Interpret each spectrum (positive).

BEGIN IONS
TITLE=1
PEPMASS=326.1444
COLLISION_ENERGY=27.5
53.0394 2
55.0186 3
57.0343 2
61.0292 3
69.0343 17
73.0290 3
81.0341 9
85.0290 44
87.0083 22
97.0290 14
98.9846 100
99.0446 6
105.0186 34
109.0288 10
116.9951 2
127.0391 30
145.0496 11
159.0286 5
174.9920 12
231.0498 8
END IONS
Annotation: Ion C12H24NO9+, likely [M+NH4]+ of C12H20O9; structure open. Likely class: Organooxygen compounds.
Structure candidates for C12H20O9 [M+NH4]+, most likely first: CC(C)OC1OC(COC(=O)CC(=O)O)C(O)C(O)C1O (in silico) 15%; CCCOC1OC(COC(=O)CC(=O)O)C(O)C(O)C1O (in silico) 6%; none of these 79%
Fragment ions: 69.0343 = C4H5O+; 81.0341 = C5H5O+; 85.0290 = C4H5O2+; 87.0083 = C3H3O3+; 97.0290 = C5H5O2+; 99.0446 = C5H7O2+; 105.0186 = C3H5O4+; 109.0288 = C6H5O2+; 127.0391 = C6H7O3+; 145.0496 = C6H9O4+; 159.0286 = C6H7O5+; 231.0498 = C9H11O7+ (loss of C3H13NO2)

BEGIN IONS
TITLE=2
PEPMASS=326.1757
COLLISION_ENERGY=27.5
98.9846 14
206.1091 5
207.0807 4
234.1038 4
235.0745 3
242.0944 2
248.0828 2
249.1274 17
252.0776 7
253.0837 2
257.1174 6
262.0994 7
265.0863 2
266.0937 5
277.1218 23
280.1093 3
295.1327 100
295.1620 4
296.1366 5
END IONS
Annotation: Tentative formulas, best first: C20H24NO3+ (74% of fragment height). Under C20H24NO3+: fragment formulas: 295.1327 C19H19O3+, 277.1218 C19H17O2+, 257.1174 C16H17O3+, 249.1274 C18H17O+. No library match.

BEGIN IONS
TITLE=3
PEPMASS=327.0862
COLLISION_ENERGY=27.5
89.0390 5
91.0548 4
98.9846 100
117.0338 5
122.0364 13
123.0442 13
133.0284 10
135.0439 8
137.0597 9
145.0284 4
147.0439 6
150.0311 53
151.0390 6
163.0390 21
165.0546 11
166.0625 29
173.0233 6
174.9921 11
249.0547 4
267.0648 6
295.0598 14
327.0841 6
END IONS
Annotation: Ion formula probably C18H15O6+.
Fragment ions: 89.0390 = C7H5+; 91.0548 = C7H7+; 117.0338 = C8H5O+; 122.0364 = C7H6O2+•; 123.0442 = C7H7O2+; 133.0284 = C8H5O2+; 135.0439 = C8H7O2+; 137.0597 = C8H9O2+; 145.0284 = C9H5O2+; 147.0439 = C9H7O2+; 150.0311 = C8H6O3+•; 151.0390 = C8H7O3+; 163.0390 = C9H7O3+; 165.0546 = C9H9O3+; 166.0625 = C9H10O3+•; 249.0547 = C16H9O3+ (loss of C2H6O3); 267.0648 = C16H11O4+ (loss of C2H4O2); 295.0598 = C17H11O5+ (loss of CH4O); 327.0841 = C18H15O6+ precursor
